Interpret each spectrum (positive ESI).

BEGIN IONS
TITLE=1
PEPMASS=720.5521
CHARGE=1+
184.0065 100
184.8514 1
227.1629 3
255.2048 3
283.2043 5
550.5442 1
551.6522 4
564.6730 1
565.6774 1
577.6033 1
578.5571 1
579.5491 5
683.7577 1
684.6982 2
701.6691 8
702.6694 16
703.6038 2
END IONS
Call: [M+NH4]+ of C39H75O8P; probably 1-palmitoyl-2-oleoyl-glycero-3-phosphoethanol, CCCCCCCCC=CCCCCCCCC(=O)OC(COC(=O)CCCCCCCCCCCCCCC)COP(=O)(O)OCC or a near isomer. Elutes at 1139 s.
Ranked candidates for C39H75O8P [M+NH4]+: 1-palmitoyl-2-oleoyl-glycero-3-phosphoethanol, CCCCCCCCC=CCCCCCCCC(=O)OC(COC(=O)CCCCCCCCCCCCCCC)COP(=O)(O)OCC 0.10; none of these 0.90
Assigned peaks: m/z 283.2043 C20H27O+

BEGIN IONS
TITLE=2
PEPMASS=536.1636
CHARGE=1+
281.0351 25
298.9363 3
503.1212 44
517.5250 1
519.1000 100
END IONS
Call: Likely siloxane background ion. This scan alone may not settle the call. Elutes at 1149 s.

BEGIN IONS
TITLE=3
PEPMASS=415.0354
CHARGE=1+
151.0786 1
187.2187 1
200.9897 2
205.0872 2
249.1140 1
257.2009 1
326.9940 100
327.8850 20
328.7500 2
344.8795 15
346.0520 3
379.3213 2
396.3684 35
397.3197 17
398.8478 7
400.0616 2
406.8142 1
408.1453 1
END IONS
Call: Likely inorganic or metal-containing ion. This scan alone may not settle the call. Elutes at 1151 s.

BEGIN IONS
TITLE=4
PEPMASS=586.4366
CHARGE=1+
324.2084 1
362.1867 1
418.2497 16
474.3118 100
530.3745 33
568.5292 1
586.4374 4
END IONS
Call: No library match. Formula candidates: C36H61NO3P+ 0.19. Mass differences fit C4H8 to 530.3745. Elutes at 1152 s.

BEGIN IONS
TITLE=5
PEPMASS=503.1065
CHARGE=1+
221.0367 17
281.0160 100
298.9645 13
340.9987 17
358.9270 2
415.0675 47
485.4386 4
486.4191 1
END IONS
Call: Likely siloxane background ion. This scan alone may not settle the call. Elutes at 1154 s.

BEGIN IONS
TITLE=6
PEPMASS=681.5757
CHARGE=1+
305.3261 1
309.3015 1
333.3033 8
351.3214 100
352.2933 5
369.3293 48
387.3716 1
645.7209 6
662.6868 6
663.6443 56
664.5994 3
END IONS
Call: Ion formula C40H77N2O6+; adduct and structure open. This scan alone may not settle the call. Some main peaks are unassigned, so the spectrum may be mixed. Elutes at 1156 s.

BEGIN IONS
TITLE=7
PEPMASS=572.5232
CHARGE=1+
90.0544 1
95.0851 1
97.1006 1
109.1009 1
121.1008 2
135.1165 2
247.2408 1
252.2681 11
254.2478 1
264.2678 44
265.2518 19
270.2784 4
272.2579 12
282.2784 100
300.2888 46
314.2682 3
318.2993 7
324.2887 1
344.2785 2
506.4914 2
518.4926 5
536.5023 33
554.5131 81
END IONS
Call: A weak lead: Cer 34:0;O4, C34H69NO5, [M+H]+. Elutes at 1157 s.
Assigned peaks: m/z 554.5131 C34H68NO4+ (loss of H2O); m/z 536.5023 C34H66NO3+ (loss of 2 H2O); m/z 518.4926 C34H64NO2+ (loss of 3 H2O); m/z 318.2993 C18H40NO3+; m/z 300.2888 C18H38NO2+; m/z 282.2784 C18H36NO+; m/z 272.2579 C16H34NO2+; m/z 265.2518 C18H33O+; m/z 264.2678 C18H34N+; m/z 252.2681 C17H34N+

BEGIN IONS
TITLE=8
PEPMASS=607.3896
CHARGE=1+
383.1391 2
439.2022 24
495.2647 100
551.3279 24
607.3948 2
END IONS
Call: Ion C38H56O4P+, likely [M+H]+ of C38H55O4P; structure open. Class: Organic phosphoric acids and derivatives. Elutes at 1161 s.
Ranked candidates for C38H55O4P [M+H]+: CC(C)(C)c1ccc(OP(=O)(Oc2ccc(C(C)(C)C)cc2C(C)(C)C)Oc2ccc(C(C)(C)C)cc2C(C)(C)C)cc1 (in silico) 0.16; (2-tert-butylphenyl) bis(2,4-ditert-butylphenyl) phosphate, CC(C)(C)c1ccc(OP(=O)(Oc2ccccc2C(C)(C)C)Oc2ccc(C(C)(C)C)cc2C(C)(C)C)c(C(C)(C)C)c1 0.04; none of these 0.80
Assigned peaks: m/z 607.3948 precursor; m/z 551.3279 C34H48O4P+ (loss of C4H8); m/z 495.2647 C30H40O4P+ (loss of C8H16); m/z 439.2022 C26H32O4P+ (loss of C12H24)

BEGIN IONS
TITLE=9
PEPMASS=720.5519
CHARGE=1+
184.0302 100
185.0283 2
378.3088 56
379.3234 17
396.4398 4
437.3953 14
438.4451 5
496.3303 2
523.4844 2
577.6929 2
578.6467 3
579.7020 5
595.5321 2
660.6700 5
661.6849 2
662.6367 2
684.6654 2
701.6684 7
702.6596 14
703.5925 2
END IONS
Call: Probably PC 31:0, C39H78NO8P, as [M+H]+. This scan alone may not settle the call. Elutes at 1163 s.
Assigned peaks: m/z 379.3234 C27H41N+•

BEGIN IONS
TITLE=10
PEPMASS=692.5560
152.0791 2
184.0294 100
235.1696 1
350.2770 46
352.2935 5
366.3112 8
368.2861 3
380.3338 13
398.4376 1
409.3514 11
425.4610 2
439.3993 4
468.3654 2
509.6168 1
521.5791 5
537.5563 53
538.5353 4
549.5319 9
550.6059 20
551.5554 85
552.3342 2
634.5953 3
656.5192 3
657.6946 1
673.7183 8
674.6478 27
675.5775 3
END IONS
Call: Ion formula probably C38H79NO7P+. This scan alone may not settle the call. Elutes at 1168 s.

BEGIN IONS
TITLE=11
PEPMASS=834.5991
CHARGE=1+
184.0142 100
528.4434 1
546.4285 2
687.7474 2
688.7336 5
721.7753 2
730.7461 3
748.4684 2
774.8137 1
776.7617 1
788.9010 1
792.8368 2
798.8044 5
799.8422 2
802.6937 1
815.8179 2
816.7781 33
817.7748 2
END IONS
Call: Ion formula probably C48H85NO8P+. This scan alone may not settle the call. Elutes at 1174 s.

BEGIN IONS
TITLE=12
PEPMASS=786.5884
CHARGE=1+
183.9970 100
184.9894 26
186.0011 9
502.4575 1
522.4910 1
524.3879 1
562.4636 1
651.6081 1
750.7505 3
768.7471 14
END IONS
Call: Ion formula probably C44H83NO8P+. What was isolated is the M+2 isotope of that ion. Elutes at 1178 s.

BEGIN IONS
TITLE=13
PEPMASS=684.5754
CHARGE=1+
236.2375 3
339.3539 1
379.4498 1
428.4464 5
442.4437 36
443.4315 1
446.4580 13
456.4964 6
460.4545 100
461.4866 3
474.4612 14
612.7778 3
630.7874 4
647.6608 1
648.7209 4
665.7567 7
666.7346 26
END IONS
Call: Ion formula C40H78NO7+; adduct and structure open. This scan alone may not settle the call. Elutes at 1180 s.

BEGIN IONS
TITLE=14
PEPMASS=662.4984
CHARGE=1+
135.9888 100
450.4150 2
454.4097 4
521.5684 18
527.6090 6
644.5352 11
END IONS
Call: Likely inorganic or metal-containing ion. This scan alone may not settle the call. Elutes at 1187 s.

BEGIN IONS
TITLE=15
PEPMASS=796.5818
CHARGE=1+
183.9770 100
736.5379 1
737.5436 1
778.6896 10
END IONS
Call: Ion formula probably C45H83NO8P+. Elutes at 1187 s.

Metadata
Source given for the study: soil microbial community
Instrument: LTQ Orbitrap Velos Pro
Study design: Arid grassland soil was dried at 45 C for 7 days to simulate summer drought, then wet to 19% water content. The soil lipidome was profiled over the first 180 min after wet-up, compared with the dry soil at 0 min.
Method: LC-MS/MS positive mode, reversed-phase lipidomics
Material: arid grassland soil
Treatment: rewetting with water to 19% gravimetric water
Time: 90 min after wet-up
Dataset: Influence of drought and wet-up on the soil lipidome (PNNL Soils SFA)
